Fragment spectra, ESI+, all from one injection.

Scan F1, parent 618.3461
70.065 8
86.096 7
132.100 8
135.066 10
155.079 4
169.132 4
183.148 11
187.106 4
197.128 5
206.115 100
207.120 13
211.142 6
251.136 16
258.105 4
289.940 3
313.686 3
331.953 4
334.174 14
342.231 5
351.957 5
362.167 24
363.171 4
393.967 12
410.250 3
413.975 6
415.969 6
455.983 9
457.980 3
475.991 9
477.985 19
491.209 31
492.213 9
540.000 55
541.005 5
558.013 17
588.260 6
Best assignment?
Best ion formula, uncertain: C26H48N7O10+. This spectrum alone may not be enough to confirm it. Observed at 4.9 min.
Peak formulas, by exact mass: m/z 70.065 C4H8N+; m/z 86.096 C5H12N+; m/z 135.066 C6H7N4+; m/z 197.128 C10H17N2O2+; m/z 206.115 C8H12N7+; m/z 491.209 C18H31N6O10+

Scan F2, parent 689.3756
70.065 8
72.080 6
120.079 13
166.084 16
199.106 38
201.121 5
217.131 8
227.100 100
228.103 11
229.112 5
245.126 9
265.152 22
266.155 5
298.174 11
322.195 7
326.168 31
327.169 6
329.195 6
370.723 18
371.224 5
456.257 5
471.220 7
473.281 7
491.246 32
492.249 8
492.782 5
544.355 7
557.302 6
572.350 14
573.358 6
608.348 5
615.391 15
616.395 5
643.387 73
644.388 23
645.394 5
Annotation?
Fragments with one fitting formula: 72.080 C4H10N+, 70.065 C4H8N+. Observed at 4.9 min.

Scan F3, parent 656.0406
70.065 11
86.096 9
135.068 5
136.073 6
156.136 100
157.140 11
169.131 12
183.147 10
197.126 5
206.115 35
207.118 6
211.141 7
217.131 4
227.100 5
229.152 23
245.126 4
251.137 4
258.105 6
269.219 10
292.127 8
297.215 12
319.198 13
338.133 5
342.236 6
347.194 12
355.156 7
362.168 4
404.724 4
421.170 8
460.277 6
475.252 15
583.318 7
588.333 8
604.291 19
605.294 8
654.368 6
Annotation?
Fragments with one fitting formula: 86.096 C5H12N+, 70.065 C4H8N+. Observed at 5.0 min.

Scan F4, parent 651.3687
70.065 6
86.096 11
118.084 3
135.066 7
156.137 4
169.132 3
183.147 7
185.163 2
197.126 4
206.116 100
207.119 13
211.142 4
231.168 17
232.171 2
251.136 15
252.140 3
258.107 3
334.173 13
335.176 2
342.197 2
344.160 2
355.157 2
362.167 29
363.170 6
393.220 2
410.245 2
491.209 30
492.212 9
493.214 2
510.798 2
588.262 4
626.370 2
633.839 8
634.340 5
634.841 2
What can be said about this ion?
Fragments with one fitting formula: 86.096 C5H12N+, 70.065 C4H8N+. Observed at 5.0 min.

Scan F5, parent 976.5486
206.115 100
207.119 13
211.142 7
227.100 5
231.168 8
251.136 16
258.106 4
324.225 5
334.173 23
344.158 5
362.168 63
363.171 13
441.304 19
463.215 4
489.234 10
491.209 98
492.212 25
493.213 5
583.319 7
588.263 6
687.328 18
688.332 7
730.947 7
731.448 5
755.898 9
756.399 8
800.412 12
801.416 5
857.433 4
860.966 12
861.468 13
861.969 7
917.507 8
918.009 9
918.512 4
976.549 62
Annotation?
Best ion formula, uncertain: C48H82NO19+. This ion alone may not settle the call. Observed at 5.0 min.

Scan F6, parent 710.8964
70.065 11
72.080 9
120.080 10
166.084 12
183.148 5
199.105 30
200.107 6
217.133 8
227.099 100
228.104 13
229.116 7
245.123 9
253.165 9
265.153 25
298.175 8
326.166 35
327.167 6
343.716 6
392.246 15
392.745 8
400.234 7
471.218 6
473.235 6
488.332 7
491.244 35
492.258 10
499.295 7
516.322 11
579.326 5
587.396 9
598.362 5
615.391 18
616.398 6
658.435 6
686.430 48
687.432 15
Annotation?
Fragments with one fitting formula: 120.080 C8H10N+, 72.080 C4H10N+, 70.065 C4H8N+. Observed at 5.0 min.

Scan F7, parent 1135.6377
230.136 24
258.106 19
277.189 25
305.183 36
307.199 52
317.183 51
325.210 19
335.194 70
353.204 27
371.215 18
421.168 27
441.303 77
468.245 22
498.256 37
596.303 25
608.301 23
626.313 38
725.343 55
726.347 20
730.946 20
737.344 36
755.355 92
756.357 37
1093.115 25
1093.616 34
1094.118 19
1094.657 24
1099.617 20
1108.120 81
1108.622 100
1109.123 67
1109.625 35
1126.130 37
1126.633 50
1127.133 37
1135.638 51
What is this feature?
Losses from the precursor: HCN to 1108.622, 2 H2O to 1099.617. Observed at 5.0 min.

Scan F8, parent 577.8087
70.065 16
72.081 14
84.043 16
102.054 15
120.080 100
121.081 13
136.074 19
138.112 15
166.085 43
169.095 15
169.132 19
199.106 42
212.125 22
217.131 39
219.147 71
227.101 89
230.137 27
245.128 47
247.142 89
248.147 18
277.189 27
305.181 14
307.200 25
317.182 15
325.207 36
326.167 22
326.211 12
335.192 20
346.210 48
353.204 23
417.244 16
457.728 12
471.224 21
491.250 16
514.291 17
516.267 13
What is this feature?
Fragments with one fitting formula: 72.081 C4H10N+, 70.065 C4H8N+. Possible markers: 70.065 (proline immonium). Observed at 5.1 min.

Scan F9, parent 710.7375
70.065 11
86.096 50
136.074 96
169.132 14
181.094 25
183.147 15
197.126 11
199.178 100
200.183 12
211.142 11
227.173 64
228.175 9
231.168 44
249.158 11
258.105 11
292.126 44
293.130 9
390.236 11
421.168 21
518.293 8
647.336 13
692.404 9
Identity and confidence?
Fragments with one fitting formula: 86.096 C5H12N+, 70.065 C4H8N+. Possible markers: 86.096 (leucine or isoleucine immonium). Observed at 5.1 min.

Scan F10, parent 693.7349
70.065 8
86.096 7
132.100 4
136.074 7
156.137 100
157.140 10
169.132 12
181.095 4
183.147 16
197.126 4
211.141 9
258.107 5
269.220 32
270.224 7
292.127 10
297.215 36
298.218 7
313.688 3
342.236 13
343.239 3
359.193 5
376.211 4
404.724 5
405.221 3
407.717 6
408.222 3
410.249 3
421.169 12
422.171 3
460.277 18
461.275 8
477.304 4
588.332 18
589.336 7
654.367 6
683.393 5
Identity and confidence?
Fragments with one fitting formula: 86.096 C5H12N+, 70.065 C4H8N+. Observed at 5.1 min.

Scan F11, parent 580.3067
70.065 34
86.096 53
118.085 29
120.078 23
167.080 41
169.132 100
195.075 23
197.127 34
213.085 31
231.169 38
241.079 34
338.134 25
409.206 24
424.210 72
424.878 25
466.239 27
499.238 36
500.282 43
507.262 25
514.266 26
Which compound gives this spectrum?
Fragments with one fitting formula: 118.085 C5H12NO2+, 86.096 C5H12N+, 70.065 C4H8N+. Possible markers: 86.096 (leucine or isoleucine immonium), 70.065 (proline immonium). Observed at 5.2 min.

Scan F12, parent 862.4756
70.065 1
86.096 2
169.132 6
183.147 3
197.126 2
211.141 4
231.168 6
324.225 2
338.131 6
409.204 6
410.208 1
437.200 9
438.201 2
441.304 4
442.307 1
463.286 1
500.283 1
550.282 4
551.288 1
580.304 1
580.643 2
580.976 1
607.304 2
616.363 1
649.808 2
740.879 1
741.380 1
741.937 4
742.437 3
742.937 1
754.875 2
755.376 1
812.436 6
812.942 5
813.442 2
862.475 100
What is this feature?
Fragments with one fitting formula: 86.096 C5H12N+, 70.065 C4H8N+. Possible markers: 86.096 (leucine or isoleucine immonium). Observed at 5.2 min.

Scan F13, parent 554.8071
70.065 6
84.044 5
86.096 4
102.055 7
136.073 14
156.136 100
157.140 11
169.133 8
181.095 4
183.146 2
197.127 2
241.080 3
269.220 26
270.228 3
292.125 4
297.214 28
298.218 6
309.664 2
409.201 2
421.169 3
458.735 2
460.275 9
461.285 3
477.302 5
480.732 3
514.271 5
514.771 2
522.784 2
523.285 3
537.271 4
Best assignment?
Fragments with one fitting formula: 169.133 C9H17N2O+, 102.055 C4H8NO2+, 70.065 C4H8N+. Observed at 5.2 min.

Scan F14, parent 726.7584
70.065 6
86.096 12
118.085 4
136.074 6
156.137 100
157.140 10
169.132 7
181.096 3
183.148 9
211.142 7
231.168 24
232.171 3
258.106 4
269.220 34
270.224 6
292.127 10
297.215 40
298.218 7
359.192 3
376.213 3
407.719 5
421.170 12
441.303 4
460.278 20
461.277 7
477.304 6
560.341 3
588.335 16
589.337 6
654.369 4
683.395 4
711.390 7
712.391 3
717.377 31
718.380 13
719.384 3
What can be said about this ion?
Fragments with one fitting formula: 86.096 C5H12N+, 70.065 C4H8N+. Observed at 5.3 min.

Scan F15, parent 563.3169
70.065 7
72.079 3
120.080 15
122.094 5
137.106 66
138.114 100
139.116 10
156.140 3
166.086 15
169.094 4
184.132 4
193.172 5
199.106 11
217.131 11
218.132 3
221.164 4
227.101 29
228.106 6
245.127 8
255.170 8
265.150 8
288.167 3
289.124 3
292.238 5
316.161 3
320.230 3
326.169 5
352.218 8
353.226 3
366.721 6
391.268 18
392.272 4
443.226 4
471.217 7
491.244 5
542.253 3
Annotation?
Fragments with one fitting formula: 120.080 C8H10N+, 70.065 C4H8N+. Observed at 5.3 min.

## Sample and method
Source given for the study: food metagenome
Acquired on: maXis
Preparation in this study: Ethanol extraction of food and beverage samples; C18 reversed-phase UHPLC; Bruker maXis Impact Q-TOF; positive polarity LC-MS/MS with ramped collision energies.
Material: food and beverage
Method: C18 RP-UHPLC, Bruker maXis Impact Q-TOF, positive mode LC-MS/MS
Extract: ethanol
Study: Global Foodomics dataset 3500
Keywords: food
Accession: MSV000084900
